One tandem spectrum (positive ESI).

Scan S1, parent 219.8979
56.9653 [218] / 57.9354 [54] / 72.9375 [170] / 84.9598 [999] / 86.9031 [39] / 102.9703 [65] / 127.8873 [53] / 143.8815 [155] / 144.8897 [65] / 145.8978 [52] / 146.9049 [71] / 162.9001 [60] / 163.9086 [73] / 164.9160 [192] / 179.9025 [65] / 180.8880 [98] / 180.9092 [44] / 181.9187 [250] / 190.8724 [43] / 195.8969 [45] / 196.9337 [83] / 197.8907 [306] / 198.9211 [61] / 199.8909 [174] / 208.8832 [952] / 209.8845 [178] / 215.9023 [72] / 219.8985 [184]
Likely inorganic or metal-containing ion. Elutes at 739 s.

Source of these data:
Source: Mus musculus
MS platform: Q Exactive
Preparation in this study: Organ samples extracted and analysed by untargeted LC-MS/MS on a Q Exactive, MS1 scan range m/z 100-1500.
Sex: female
Material: brain
Title: ABX 3D Mouse Plates 22-28
Keywords: 3DMouse
Accession: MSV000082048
